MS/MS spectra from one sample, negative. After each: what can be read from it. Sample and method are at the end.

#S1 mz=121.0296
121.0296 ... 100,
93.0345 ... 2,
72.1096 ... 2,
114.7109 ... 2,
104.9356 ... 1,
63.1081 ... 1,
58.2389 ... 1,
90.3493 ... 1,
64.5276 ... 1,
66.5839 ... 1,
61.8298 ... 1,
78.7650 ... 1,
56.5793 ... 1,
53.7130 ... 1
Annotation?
Ion formula C7H5O2-; adduct and structure open. This scan alone may not settle the call. Retention 25.5 min.

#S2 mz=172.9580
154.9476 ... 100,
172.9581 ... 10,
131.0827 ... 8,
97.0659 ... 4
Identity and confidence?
Reads as inorganic or metal-containing ion. Confidence 0.80. Retention 25.7 min.

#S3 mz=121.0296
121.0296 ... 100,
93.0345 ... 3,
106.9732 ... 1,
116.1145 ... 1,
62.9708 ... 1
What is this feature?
Ion formula C7H5O2-; adduct and structure open. Retention 25.8 min.

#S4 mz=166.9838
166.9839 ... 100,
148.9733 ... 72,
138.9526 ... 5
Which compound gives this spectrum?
Likely iron adduct ion: FeC3H11O2S-. This scan alone may not settle the call. Confidence 0.80. Retention 25.9 min.

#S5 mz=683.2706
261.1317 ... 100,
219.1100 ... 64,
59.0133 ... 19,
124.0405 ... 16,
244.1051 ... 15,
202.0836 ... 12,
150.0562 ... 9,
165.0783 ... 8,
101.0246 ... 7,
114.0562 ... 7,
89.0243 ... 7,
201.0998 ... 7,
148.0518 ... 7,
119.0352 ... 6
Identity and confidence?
By mass alone: 124.0405 C6H6NO2-, 119.0352 C4H7O4-, 114.0562 C5H8NO2-, 101.0246 C4H5O3-, 89.0243 C3H5O3-, 59.0133 C2H3O2-. No formula scored well. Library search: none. Retention 26.1 min.

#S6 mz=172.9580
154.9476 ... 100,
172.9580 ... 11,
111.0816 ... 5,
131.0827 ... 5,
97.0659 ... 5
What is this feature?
Reads as inorganic or metal-containing ion. Confidence 0.80. Retention 26.2 min.

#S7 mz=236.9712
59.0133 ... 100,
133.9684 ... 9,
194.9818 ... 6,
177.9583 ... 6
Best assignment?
By mass alone: 59.0133 C2H3O2-. Ranked ion formulas (unconfirmed): C6H5O8S-, score 0.44. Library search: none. Retention 26.3 min.

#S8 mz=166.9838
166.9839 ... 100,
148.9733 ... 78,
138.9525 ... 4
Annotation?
Likely iron adduct ion: FeC3H11O2S-. Confidence 0.82. Retention 26.5 min.

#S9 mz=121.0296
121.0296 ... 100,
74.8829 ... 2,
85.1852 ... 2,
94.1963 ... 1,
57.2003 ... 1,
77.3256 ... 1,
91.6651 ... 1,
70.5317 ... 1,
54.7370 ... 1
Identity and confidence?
Ion formula C7H5O2-; adduct and structure open. This scan alone may not settle the call. Retention 26.5 min.

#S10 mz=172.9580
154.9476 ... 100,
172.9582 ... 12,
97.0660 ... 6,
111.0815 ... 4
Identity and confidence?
Reads as inorganic or metal-containing ion. Confidence 0.80. Retention 26.6 min.

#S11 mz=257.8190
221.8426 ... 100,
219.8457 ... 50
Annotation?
Reads as inorganic or metal-containing ion. Confidence 0.80. Retention 27.3 min.

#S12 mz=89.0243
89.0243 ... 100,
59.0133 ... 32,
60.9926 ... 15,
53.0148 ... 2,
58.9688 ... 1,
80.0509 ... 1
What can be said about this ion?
Likely formula C3H6O3 ([M-H]-, ion C3H5O3-). Confidence 0.88. Retention 27.5 min.
Peak formulas, by exact mass: m/z 59.0133 C2H3O2- (CH2O lost) | m/z 60.9926 CHO3- (C2H4 lost) | m/z 89.0243 C3H5O3- (precursor)
Ranked candidates for C3H6O3 [M-H]-: oxetane-2,2-diol, OC1(O)CCO1 (0.24) | 2-methyloxirane-2,3-diol, CC1(O)OC1O (0.10) | Methoxyacetic acid, COCC(=O)O (0.07) | Glyceraldehyde, O=CC(O)CO (0.06) | not listed (0.53)

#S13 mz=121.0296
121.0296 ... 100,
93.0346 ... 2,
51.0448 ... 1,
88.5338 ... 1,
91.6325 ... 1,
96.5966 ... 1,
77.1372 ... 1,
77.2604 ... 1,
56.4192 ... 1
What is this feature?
Ion formula C7H5O2-; adduct and structure open. This scan alone may not settle the call. Retention 27.6 min.

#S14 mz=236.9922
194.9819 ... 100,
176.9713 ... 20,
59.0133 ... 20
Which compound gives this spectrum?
Reads as inorganic or metal-containing ion. Confidence 0.80. Retention 27.7 min.

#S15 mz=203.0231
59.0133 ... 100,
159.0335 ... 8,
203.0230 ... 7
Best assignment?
By mass alone: 59.0133 C2H3O2-. Ranked ion formulas (unconfirmed): C4H11O7S-, score 0.22; C6H8N2O4P-, score 0.21. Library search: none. Retention 27.8 min.

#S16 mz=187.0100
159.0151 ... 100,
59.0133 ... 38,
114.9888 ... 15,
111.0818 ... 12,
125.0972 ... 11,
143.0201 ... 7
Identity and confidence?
Losses from the precursor: CO to 159.0151. No formula scored well. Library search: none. Retention 27.9 min.

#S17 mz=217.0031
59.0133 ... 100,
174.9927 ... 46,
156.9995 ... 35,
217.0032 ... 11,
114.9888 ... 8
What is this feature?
Losses from the precursor: C2H2O to 174.9927. By mass alone: 59.0133 C2H3O2-. No formula scored well. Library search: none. Retention 28.1 min.

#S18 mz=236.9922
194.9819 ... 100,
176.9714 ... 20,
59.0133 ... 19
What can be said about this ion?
Reads as inorganic or metal-containing ion. Confidence 0.80. Retention 28.2 min.

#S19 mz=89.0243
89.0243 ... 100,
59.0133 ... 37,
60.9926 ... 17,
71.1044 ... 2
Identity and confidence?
Likely formula C3H6O3 ([M-H]-, ion C3H5O3-). This scan alone may not settle the call. Confidence 0.80. Retention 28.4 min.
Peak formulas, by exact mass: m/z 59.0133 C2H3O2- (CH2O lost) | m/z 60.9926 CHO3- (C2H4 lost) | m/z 89.0243 C3H5O3- (precursor)
Ranked candidates for C3H6O3 [M-H]-: Methoxyacetic acid, COCC(=O)O (0.13) | 2-methyloxirane-2,3-diol, CC1(O)OC1O (0.09) | oxetane-2,3-diol, OC1COC1O (0.08) | oxetane-2,2-diol, OC1(O)CCO1 (0.08) | oxetane-2,4-diol, OC1CC(O)O1 (0.07) | not listed (0.55)

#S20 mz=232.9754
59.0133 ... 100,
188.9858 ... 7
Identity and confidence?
By mass alone: 59.0133 C2H3O2-. Ranked ion formulas (unconfirmed): C7H5O7S-, score 0.57. The first would be C7H6O7S as [M-H]-. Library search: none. Retention 28.6 min.

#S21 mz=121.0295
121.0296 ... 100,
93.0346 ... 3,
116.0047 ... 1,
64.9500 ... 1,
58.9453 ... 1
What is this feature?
Ion formula C7H5O2-; adduct and structure open. Retention 29.3 min.

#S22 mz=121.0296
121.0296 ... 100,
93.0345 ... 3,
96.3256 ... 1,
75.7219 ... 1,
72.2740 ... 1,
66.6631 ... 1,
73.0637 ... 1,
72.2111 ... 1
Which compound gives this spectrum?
Ion formula C7H5O2-; adduct and structure open. This scan alone may not settle the call. Retention 29.6 min.

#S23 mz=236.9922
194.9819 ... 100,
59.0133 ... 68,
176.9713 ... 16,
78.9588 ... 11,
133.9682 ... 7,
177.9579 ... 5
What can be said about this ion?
Reads as inorganic or metal-containing ion. Confidence 0.80. Retention 29.7 min.

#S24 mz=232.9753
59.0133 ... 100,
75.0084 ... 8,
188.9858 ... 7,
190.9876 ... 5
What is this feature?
By mass alone: 75.0084 C2H3O3-, 59.0133 C2H3O2-. Ranked ion formulas (unconfirmed): C7H5O7S-, score 0.57. The first would be C7H6O7S as [M-H]-. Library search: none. Retention 29.7 min.

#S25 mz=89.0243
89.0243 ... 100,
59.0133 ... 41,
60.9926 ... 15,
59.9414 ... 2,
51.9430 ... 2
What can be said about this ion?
Likely formula C3H6O3 ([M-H]-, ion C3H5O3-). Confidence 0.88. Retention 29.7 min.
Peak formulas, by exact mass: m/z 59.0133 C2H3O2- (CH2O lost) | m/z 60.9926 CHO3- (C2H4 lost) | m/z 89.0243 C3H5O3- (precursor)
Ranked candidates for C3H6O3 [M-H]-: 3-hydroxypropionic acid, O=C(O)CCO (0.49) | Dihydroxyacetone, O=C(CO)CO (0.14) | oxetane-2,2-diol, OC1(O)CCO1 (0.03) | not listed (0.34)

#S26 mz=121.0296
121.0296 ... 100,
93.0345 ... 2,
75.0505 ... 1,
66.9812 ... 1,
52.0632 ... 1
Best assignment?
Ion formula C7H5O2-; adduct and structure open. Retention 30.1 min.

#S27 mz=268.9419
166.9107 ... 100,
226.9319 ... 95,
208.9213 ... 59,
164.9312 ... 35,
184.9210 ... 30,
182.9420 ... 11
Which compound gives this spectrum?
Reads as inorganic or metal-containing ion. Confidence 0.80. Retention 30.2 min.

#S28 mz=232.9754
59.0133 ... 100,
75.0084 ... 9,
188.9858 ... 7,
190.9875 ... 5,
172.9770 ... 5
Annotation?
By mass alone: 75.0084 C2H3O3-, 59.0133 C2H3O2-. Ranked ion formulas (unconfirmed): C7H5O7S-, score 0.28. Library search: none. Retention 30.2 min.

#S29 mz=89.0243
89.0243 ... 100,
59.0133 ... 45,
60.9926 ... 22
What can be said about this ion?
Likely formula C3H6O3 ([M-H]-, ion C3H5O3-). Confidence 0.89. Retention 30.5 min.
Peak formulas, by exact mass: m/z 59.0133 C2H3O2- (CH2O lost) | m/z 60.9926 CHO3- (C2H4 lost) | m/z 89.0243 C3H5O3- (precursor)
Ranked candidates for C3H6O3 [M-H]-: 3-hydroxypropionic acid, O=C(O)CCO (0.49) | Dihydroxyacetone, O=C(CO)CO (0.14) | oxetane-2,2-diol, OC1(O)CCO1 (0.03) | not listed (0.34)

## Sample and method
Sample origin: Mus musculus
Acquired on: Thermo Exactive Plus Orbitrap
Preparation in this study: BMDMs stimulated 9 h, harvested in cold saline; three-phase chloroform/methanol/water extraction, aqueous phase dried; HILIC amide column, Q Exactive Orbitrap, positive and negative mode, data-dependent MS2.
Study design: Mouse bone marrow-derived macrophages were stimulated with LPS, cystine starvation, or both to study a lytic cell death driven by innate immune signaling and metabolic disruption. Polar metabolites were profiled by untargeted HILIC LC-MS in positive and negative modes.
Treatment: LPS
Time: 9 h
Material: bone marrow-derived macrophages
Method: HILIC, negative mode
Genotype: wild type
Title: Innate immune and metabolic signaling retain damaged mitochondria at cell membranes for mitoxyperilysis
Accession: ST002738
